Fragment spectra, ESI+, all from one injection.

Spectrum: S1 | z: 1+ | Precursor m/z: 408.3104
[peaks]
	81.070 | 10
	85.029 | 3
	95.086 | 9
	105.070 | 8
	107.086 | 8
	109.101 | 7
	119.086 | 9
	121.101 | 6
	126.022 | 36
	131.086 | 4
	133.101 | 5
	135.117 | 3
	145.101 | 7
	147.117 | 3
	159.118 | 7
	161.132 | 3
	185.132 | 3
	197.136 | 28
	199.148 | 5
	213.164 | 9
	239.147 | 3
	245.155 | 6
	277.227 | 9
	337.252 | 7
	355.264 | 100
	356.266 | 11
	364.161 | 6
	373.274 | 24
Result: Precursor loses H2O + NH3 to 373.274. Tentatively 7alpha-hydroxy-3-oxo-5beta-cholan-24-oate, CC(CCC(=O)O)C1CCC2C3C(O)CC4CC(=O)CCC4(C)C3CCC12C or a related isomer (C24H38O4, [M+NH4]+). Likely class: Steroids and steroid derivatives. tR 4.8 min.
Possible structures for C24H38O4 [M+NH4]+ (probability): Apocholic acid, CC(CCC(=O)O)C1CCC2=C3CCC4CC(O)CCC4(C)C3CC(O)C21C 0.30; 7alpha-hydroxy-3-oxo-5beta-cholan-24-oate, CC(CCC(=O)O)C1CCC2C3C(O)CC4CC(=O)CCC4(C)C3CCC12C 0.12; not listed 0.58

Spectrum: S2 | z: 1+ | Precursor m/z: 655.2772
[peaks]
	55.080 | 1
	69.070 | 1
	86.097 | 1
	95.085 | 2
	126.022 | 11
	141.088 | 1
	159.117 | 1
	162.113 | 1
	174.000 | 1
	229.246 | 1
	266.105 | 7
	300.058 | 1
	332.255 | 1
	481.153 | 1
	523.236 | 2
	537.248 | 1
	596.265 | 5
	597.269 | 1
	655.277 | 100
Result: Precursor loses C5H8O4 to 523.236. Best ion formula, uncertain: C36H39N4O8+. This scan alone may not settle the call. tR 4.9 min.

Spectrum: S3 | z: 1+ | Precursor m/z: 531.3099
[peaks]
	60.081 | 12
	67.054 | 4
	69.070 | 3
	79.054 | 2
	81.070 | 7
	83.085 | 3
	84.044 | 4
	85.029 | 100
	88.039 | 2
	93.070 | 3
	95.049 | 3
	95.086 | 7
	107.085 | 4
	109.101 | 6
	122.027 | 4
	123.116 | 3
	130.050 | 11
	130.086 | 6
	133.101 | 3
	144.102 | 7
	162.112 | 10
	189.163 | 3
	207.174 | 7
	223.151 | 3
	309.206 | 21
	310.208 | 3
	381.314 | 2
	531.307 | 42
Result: Small ions: 162.112 C7H16NO3+, 144.102 C7H14NO2+, 130.050 C5H8NO3+, 85.029 C4H5O2+, 60.081 C3H10N+. Possible markers: 85.029 (the acylcarnitine marker). Ranked ion formulas (unconfirmed): C26H47N2O7S+, score 0.73. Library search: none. tR 4.9 min.

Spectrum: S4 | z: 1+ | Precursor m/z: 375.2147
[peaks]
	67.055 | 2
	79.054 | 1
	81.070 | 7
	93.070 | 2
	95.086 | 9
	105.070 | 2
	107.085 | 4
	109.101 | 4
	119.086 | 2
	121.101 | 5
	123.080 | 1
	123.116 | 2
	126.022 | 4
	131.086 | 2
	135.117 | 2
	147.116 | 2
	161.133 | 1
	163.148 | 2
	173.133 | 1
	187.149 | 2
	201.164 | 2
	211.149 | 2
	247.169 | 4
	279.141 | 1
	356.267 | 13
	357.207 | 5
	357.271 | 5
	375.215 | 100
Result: Best ion formula, uncertain: C20H32NaO5+. tR 4.8 min.

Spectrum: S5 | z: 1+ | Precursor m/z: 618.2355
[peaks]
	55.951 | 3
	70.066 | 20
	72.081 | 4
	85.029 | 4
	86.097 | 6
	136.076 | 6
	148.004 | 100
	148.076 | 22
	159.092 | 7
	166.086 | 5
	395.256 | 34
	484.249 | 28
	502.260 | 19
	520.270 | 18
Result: Tentatively 3-Sulfocholyltaurine, CC(CCC(=O)NCCS(=O)(=O)O)C1CCC2C3C(O)CC4CC(OS(=O)(=O)O)CCC4(C)C3CC(O)C12C or a related isomer (C26H45NO10S2, [M+Na]+). Likely class: Steroids and steroid derivatives. tR 4.9 min.
Possible structures for C26H45NO10S2 [M+Na]+ (probability): 3-Sulfocholyltaurine, CC(CCC(=O)NCCS(=O)(=O)O)C1CCC2C3C(O)CC4CC(OS(=O)(=O)O)CCC4(C)C3CC(O)C12C 0.13; CC(CCC(=O)NCCS(=O)(=O)O)C1CCC2C3C(OS(=O)(=O)O)CC4CC(O)CCC4(C)C3CC(O)C12C 0.09; CC(CCC(=O)NCCS(=O)(=O)O)C1CCC2C3C(OS(=O)(=O)O)C(O)C4CC(O)CCC4(C)C3CCC12C 0.07; not listed 0.71

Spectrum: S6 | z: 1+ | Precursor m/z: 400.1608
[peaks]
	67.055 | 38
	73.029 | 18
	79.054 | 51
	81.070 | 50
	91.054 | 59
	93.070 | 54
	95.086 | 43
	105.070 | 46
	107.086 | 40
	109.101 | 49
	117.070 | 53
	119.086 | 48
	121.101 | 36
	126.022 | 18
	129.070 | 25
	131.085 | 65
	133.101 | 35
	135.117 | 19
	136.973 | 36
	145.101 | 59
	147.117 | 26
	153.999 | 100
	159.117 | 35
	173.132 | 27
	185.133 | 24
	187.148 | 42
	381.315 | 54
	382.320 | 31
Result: Best ion formula, uncertain: C19H30NO4S2+. tR 4.8 min.
Possible structures for C19H29NO4S2 [M+H]+ (probability): CCOC(=O)CC1CC(C(C)C)C(CNS(=O)(=O)c2cccs2)C=C1C 0.11; not listed 0.89

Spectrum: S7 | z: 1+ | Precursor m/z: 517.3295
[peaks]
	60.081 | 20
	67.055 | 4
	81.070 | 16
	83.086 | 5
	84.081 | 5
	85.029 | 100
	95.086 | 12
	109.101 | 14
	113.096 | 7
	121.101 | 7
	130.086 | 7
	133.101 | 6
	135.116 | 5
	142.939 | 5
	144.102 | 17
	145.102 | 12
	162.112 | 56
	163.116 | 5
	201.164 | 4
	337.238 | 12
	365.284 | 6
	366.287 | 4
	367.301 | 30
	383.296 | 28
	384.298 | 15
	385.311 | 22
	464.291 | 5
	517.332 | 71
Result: Small ions: 162.112 C7H16NO3+, 144.102 C7H14NO2+, 85.029 C4H5O2+, 81.070 C6H9+, 60.081 C3H10N+. Possible markers: 85.029 (the acylcarnitine marker). No formula scored well. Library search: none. tR 4.8 min.

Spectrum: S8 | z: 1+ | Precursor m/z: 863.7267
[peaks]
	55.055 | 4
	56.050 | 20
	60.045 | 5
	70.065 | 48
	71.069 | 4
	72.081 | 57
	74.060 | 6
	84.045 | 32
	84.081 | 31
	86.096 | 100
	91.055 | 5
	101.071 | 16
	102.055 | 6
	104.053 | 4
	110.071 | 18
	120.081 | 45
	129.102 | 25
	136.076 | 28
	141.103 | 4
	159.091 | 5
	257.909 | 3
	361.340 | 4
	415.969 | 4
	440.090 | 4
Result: Small ions: 120.081 C8H10N+, 86.096 C5H12N+, 84.045 C4H6NO+, 72.081 C4H10N+, 70.065 C4H8N+. Possible markers: 120.081 (phenylalanine immonium), 86.096 (leucine or isoleucine immonium), 84.045 (glutamate or glutamine fragment). No formula scored well. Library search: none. tR 5.0 min.

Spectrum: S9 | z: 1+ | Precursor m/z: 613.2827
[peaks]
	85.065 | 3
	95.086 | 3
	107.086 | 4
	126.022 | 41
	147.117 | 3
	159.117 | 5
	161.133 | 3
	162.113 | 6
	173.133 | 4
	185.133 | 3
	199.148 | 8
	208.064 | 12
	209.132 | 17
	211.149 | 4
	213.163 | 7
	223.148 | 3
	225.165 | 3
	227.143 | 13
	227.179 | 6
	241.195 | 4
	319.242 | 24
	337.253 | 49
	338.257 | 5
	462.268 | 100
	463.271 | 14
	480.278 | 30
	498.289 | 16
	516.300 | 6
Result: Ion formula C26H49N2O10S2+; adduct and structure open. tR 4.9 min.

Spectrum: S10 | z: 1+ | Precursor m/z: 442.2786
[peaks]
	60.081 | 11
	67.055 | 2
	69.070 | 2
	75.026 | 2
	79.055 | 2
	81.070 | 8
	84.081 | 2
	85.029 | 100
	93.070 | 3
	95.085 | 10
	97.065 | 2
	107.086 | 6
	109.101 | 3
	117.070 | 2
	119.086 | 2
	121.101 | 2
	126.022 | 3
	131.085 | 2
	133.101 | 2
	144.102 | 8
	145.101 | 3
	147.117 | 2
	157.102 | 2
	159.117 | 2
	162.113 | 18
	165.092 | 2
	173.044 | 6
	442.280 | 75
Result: Small ions: 162.113 C7H16NO3+, 144.102 C7H14NO2+, 95.085 C7H11+, 85.029 C4H5O2+, 60.081 C3H10N+. Possible markers: 85.029 (the acylcarnitine marker). Ranked ion formulas (unconfirmed): C23H40NO7+, score 0.33. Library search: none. tR 4.8 min.

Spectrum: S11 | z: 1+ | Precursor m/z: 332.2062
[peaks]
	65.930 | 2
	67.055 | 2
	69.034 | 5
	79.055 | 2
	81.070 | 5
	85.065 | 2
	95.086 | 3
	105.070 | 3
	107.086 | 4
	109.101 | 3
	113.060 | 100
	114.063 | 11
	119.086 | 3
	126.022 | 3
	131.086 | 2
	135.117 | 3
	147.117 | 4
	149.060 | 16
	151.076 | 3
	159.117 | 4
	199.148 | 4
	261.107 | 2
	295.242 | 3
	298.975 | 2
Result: Small ions: 113.060 C6H9O2+. Ranked ion formulas (unconfirmed): C16H30NO6+, score 0.61. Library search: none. tR 4.9 min.

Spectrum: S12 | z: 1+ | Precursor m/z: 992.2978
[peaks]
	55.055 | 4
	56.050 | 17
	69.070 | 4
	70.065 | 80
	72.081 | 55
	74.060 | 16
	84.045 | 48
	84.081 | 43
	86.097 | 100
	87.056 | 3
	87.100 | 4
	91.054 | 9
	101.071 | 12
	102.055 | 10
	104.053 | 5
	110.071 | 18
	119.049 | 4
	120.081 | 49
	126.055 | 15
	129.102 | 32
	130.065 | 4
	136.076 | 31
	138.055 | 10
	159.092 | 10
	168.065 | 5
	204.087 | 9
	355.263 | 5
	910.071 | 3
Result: Small ions: 120.081 C8H10N+, 86.097 C5H12N+, 84.045 C4H6NO+, 72.081 C4H10N+, 70.065 C4H8N+. Possible markers: 120.081 (phenylalanine immonium), 86.097 (leucine or isoleucine immonium), 84.045 (glutamate or glutamine fragment). No formula scored well. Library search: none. tR 4.9 min.

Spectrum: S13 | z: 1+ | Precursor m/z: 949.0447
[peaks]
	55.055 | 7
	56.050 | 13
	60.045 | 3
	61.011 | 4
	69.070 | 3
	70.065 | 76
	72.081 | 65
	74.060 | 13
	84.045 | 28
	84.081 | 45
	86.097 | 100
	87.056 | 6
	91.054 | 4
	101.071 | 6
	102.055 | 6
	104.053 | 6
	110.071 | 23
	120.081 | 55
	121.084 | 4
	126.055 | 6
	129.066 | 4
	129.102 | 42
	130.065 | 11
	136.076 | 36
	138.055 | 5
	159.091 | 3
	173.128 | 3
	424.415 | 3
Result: Small ions: 120.081 C8H10N+, 86.097 C5H12N+, 84.081 C5H10N+, 72.081 C4H10N+, 70.065 C4H8N+. Possible markers: 120.081 (phenylalanine immonium), 86.097 (leucine or isoleucine immonium), 84.081 (lysine or pipecolate immonium). No formula scored well. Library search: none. tR 4.9 min.

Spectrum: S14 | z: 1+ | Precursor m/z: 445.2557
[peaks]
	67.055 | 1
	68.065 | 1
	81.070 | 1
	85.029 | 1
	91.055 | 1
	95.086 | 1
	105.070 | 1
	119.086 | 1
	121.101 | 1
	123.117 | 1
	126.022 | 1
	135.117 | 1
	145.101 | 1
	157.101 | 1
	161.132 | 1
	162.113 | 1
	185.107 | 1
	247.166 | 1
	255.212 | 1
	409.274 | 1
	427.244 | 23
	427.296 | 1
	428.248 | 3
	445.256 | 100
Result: Precursor loses H2O to 427.244. Likely formula C24H38O6 ([M+Na]+, ion C24H38NaO6+). tR 4.8 min.

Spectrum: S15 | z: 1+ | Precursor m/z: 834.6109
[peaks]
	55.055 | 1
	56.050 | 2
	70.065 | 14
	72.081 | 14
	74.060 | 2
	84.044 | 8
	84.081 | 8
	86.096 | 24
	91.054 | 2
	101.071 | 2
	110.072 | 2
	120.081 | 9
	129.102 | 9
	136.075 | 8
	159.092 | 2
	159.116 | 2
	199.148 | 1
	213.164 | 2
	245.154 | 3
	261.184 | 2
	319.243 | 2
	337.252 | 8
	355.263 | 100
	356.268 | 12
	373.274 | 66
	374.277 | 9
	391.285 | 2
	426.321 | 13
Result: Best ion formula, uncertain: C48H84NO10+. This ion alone may not settle the call. tR 4.9 min.
